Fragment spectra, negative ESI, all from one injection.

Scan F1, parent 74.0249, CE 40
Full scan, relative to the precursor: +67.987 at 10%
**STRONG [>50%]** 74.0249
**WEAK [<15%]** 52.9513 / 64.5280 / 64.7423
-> The ion is C2H4NO2-. May be an in-source fragment. Eluted at 396 s.

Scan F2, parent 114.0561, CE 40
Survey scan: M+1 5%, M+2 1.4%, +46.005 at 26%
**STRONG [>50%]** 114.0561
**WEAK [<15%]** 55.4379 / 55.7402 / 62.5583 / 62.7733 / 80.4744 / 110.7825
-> Ion formula probably C5H8NO2-. A better scan would help confirm this. Eluted at 416 s.

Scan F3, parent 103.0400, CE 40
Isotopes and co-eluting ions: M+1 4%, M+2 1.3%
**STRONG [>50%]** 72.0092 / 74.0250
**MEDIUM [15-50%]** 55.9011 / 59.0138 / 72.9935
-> The ion is C4H7O3-. Much of the strong signal is not assigned to this ion. Eluted at 422 s.

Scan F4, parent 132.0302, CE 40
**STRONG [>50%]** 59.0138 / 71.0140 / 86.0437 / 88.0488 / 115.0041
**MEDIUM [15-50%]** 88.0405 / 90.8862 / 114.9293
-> The ion is C4H6NO4-. (p = 1.00) The spectrum may be mixed. Eluted at 428 s.
Assigned peaks: 115.0041 C4H3O4- (NH3 lost); 88.0405 C3H6NO2- (CO2 lost); 71.0140 C3H3O2- (CH3NO2 lost); 59.0138 C2H3O2- (C2H3NO2 lost)

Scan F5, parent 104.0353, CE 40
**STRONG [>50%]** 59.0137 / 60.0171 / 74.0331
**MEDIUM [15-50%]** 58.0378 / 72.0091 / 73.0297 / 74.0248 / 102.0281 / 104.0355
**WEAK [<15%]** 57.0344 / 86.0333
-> Neutral losses: CH2O to 74.0248, CH4O to 72.0091, CH3NO to 59.0137. Small ions: 74.0248 C2H4NO2-, 73.0297 C3H5O2-, 72.0091 C2H2NO2-, 59.0137 C2H3O2-, 57.0344 C3H5O-. No confident formula. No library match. Eluted at 452 s.

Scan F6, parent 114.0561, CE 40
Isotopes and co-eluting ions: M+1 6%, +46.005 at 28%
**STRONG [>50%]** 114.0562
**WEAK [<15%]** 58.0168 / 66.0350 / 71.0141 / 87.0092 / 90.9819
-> Ion formula probably C5H8NO2-. Eluted at 460 s.

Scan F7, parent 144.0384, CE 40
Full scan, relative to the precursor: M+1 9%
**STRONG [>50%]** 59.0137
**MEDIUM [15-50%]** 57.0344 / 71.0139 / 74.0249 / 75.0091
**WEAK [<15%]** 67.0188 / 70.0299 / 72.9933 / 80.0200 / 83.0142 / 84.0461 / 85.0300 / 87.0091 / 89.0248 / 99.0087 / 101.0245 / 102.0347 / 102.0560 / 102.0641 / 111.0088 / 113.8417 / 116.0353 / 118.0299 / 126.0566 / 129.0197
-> Small ions: 75.0091 C2H3O3-, 74.0249 C2H4NO2-. No confident formula. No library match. Eluted at 495 s.

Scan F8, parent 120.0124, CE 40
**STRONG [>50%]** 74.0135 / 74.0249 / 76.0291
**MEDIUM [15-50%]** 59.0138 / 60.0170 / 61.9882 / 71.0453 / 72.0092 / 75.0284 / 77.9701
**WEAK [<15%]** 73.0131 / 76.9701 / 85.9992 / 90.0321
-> The ion is C3H6NO2S-. The spectrum may be mixed. Eluted at 519 s.

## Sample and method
Species: Mus musculus
Mass spectrometer: Thermo Q Exactive Orbitrap
Study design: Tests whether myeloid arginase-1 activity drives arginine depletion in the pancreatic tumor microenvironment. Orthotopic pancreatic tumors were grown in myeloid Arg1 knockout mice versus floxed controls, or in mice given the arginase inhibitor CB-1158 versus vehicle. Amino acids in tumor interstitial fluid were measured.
This injection: dose: 100 mg/kg; time: 2 hours after treatment; material: tumor interstitial fluid (pancreatic ductal adenocarcinoma); treatment: arginase inhibitor CB-1158; chromatography: HILIC; XBridge Amide (100 x 4.6mm,3.5um)
Dataset: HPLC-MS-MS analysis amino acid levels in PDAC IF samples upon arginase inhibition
